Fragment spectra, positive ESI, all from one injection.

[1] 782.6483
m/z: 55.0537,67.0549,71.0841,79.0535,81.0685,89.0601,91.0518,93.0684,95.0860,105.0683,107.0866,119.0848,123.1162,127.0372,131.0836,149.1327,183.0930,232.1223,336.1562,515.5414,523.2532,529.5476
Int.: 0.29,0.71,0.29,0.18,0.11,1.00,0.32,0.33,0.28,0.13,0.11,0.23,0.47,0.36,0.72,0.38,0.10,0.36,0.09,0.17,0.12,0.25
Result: Fragments with one fitting formula: 149.1327 C11H17+, 123.1162 C9H15+, 119.0848 C9H11+, 95.0860 C7H11+, 89.0601 C4H9O2+, 79.0535 C6H7+, 67.0549 C5H7+, 55.0537 C4H7+. Possible markers: 89.0601 (polyethylene glycol unit). No formula scored well. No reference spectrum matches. RT 11.5 min.

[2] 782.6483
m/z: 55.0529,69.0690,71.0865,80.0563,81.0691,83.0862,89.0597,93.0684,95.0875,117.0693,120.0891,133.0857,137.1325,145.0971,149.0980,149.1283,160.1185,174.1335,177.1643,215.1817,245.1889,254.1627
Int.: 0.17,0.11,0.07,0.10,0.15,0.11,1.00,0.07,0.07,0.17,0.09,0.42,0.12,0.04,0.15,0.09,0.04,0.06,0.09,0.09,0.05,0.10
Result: Fragments with one fitting formula: 149.1283 C6H17N2O2+, 137.1325 C10H17+, 117.0693 C9H9+, 89.0597 C4H9O2+, 83.0862 C6H11+, 81.0691 C6H9+, 69.0690 C5H9+. Possible markers: 89.0597 (polyethylene glycol unit). No formula scored well. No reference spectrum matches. RT 11.5 min.

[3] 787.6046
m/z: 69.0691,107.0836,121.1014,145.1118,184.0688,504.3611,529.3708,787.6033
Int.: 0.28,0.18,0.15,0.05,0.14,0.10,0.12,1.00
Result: Fragments with one fitting formula: 121.1014 C9H13+, 69.0691 C5H9+. No formula scored well. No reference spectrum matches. RT 11.5 min.

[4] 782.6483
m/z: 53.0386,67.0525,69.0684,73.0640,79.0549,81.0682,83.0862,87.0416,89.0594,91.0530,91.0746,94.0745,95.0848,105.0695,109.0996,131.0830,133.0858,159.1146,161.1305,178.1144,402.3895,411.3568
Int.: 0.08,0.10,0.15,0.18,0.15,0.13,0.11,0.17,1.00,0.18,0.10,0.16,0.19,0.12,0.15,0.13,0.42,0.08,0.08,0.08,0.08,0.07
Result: Fragments with one fitting formula: 105.0695 C8H9+, 95.0848 C7H11+, 91.0746 C4H11O2+, 89.0594 C4H9O2+, 83.0862 C6H11+, 79.0549 C6H7+, 53.0386 C4H5+. Possible markers: 89.0594 (polyethylene glycol unit). No formula scored well. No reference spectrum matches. RT 11.5 min.

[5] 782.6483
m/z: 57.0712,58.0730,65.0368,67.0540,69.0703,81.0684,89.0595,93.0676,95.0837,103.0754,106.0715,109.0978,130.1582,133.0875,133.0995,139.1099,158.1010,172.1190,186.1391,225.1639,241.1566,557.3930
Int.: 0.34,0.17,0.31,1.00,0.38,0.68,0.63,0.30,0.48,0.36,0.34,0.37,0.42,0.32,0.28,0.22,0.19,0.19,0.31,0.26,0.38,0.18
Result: Fragments with one fitting formula: 172.1190 C6H14N5O+, 130.1582 C8H20N+, 103.0754 C5H11O2+, 89.0595 C4H9O2+, 69.0703 C5H9+, 67.0540 C5H7+. Possible markers: 89.0595 (polyethylene glycol unit). No formula scored well. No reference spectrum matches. RT 11.5 min.

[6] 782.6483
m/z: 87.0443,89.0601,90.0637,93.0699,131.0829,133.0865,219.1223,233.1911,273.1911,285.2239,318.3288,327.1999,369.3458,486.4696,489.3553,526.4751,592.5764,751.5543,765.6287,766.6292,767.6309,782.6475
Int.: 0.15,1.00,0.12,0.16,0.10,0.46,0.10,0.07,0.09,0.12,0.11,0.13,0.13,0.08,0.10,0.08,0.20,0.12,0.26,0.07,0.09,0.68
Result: Fragments with one fitting formula: 133.0865 C6H13O3+, 93.0699 C7H9+, 89.0601 C4H9O2+, 87.0443 C4H7O2+. Possible markers: 133.0865 (polyethylene glycol unit), 89.0601 (polyethylene glycol unit). No formula scored well. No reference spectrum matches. RT 11.5 min.

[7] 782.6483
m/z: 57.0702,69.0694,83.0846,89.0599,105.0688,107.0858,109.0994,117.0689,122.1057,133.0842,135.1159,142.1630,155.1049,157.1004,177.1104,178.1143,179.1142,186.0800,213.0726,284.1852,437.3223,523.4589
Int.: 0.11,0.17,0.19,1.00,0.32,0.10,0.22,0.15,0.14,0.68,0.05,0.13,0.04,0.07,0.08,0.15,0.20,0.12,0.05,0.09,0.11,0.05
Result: Fragments with one fitting formula: 157.1004 C12H13+, 135.1159 C10H15+, 107.0858 C8H11+, 89.0599 C4H9O2+, 83.0846 C6H11+, 69.0694 C5H9+, 57.0702 C4H9+. Possible markers: 89.0599 (polyethylene glycol unit). No formula scored well. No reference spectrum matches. RT 11.6 min.

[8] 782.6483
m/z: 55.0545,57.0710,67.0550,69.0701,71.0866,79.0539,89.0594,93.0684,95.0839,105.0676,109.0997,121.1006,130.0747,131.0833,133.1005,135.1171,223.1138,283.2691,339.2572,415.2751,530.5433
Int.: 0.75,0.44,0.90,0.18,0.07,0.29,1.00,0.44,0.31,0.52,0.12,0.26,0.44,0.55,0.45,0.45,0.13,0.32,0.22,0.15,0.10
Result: Fragments with one fitting formula: 135.1171 C10H15+, 133.1005 C10H13+, 121.1006 C9H13+, 89.0594 C4H9O2+, 79.0539 C6H7+, 69.0701 C5H9+, 67.0550 C5H7+, 55.0545 C4H7+. Possible markers: 89.0594 (polyethylene glycol unit). No formula scored well. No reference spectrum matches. RT 11.6 min.

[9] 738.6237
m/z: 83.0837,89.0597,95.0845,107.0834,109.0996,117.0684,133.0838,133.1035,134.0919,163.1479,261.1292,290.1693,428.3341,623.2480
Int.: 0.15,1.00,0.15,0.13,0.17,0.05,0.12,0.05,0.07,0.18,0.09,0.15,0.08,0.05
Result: Fragments with one fitting formula: 163.1479 C12H19+, 95.0845 C7H11+, 89.0597 C4H9O2+. Possible markers: 89.0597 (polyethylene glycol unit). No formula scored well. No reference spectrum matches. RT 11.6 min.

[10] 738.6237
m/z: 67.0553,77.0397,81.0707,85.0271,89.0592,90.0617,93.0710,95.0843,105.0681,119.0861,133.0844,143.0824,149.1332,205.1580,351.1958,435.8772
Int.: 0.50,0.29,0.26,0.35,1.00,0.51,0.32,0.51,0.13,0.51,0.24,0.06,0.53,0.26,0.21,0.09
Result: Tentative composition C44H84NO7+. RT 11.6 min.

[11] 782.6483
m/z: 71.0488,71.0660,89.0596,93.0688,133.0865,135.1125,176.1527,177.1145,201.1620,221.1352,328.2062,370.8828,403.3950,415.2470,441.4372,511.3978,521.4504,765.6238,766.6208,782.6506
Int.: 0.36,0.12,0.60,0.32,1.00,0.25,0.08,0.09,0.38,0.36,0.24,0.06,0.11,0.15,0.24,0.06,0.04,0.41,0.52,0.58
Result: Neutral losses: NH3 to 765.6238. Fragments with one fitting formula: 135.1125 C5H15N2O2+, 133.0865 C6H13O3+, 89.0596 C4H9O2+. Possible markers: 133.0865 (polyethylene glycol unit), 89.0596 (polyethylene glycol unit). No formula scored well. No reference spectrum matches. RT 11.6 min.

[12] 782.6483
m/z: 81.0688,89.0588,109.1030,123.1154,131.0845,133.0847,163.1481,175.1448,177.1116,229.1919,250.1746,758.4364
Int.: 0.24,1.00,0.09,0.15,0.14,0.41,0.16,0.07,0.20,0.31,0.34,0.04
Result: Fragments with one fitting formula: 163.1481 C12H19+, 89.0588 C4H9O2+. Possible markers: 89.0588 (polyethylene glycol unit). No formula scored well. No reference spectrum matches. RT 11.6 min.

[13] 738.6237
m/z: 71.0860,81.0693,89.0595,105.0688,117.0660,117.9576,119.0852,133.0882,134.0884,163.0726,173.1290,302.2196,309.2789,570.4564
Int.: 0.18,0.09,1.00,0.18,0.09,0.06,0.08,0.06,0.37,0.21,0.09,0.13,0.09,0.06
annotation: C5H11+,C6H9+,-,C8H9+,-,-,C9H11+,-,-,-,-,-,C20H37O2+,-
Result: Tentative composition C44H84NO7+. RT 11.6 min.

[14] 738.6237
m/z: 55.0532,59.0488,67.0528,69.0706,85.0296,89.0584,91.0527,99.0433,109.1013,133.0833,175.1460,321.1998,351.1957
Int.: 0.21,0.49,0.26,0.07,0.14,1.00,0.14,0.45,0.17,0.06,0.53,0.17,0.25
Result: Fragments with one fitting formula: 109.1013 C8H13+, 69.0706 C5H9+, 59.0488 C3H7O+. No formula scored well. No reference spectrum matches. RT 11.6 min.

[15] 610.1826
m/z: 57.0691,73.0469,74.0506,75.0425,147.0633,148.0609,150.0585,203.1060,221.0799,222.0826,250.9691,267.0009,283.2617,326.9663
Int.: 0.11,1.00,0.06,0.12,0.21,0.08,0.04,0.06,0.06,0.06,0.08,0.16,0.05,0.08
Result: Likely siloxane background ion. RT 11.6 min.

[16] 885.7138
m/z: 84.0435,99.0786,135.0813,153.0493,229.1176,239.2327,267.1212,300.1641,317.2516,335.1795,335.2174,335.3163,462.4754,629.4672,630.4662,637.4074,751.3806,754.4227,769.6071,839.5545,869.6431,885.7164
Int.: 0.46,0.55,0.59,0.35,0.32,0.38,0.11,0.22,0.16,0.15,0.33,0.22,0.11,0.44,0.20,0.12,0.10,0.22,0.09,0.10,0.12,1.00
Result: Fragments with one fitting formula: 135.0813 C9H11O+, 84.0435 C4H6NO+. Possible markers: 84.0435 (glutamate or glutamine fragment). No formula scored well. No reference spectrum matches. RT 11.6 min.

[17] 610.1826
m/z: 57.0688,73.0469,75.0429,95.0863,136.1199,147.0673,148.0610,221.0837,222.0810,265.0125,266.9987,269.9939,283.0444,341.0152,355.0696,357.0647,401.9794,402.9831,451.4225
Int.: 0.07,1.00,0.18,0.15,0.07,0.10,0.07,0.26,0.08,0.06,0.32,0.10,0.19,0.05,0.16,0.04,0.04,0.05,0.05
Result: Likely siloxane background ion. RT 11.6 min.

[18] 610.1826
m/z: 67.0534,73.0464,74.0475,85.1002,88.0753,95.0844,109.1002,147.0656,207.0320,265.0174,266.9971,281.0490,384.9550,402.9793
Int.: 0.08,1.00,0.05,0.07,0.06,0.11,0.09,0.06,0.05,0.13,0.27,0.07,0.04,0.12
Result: Likely siloxane background ion. RT 11.6 min.

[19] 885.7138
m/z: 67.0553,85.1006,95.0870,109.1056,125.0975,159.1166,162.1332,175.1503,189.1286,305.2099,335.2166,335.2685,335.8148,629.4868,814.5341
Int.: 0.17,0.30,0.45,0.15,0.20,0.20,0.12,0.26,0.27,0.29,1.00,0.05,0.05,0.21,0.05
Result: Fragments with one fitting formula: 159.1166 C12H15+, 85.1006 C6H13+. No formula scored well. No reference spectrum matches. RT 11.6 min.

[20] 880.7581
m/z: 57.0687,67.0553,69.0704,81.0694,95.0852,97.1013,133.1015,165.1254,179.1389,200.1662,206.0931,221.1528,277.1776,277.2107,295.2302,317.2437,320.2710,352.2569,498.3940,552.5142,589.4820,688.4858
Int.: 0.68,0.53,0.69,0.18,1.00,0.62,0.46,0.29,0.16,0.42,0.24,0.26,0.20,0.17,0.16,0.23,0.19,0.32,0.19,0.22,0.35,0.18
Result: Fragments with one fitting formula: 133.1015 C10H13+, 97.1013 C7H13+, 95.0852 C7H11+, 81.0694 C6H9+, 69.0704 C5H9+. No formula scored well. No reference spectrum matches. RT 11.6 min.

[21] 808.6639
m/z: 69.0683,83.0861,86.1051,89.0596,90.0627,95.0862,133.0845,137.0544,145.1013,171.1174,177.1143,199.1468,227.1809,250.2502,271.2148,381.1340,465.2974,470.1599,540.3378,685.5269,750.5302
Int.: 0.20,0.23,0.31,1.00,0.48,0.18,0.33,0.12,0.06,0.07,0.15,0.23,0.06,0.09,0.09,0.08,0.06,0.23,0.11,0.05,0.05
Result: Fragments with one fitting formula: 171.1174 C13H15+, 145.1013 C11H13+, 95.0862 C7H11+, 89.0596 C4H9O2+, 83.0861 C6H11+. Possible markers: 89.0596 (polyethylene glycol unit). No formula scored well. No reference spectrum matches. RT 11.6 min.

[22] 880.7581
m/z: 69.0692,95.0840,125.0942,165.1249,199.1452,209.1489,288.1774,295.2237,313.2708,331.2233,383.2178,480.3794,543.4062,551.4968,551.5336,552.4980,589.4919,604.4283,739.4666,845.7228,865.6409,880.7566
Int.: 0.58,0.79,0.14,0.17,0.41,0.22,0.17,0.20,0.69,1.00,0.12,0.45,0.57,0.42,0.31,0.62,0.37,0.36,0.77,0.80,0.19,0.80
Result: Neutral losses: H2O + NH3 to 845.7228. Fragments with one fitting formula: 69.0692 C5H9+. No formula scored well. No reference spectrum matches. RT 11.6 min.

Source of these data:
Species: Tunicata
Acquired on: 6545 Q-TOF LC/MS
Preparation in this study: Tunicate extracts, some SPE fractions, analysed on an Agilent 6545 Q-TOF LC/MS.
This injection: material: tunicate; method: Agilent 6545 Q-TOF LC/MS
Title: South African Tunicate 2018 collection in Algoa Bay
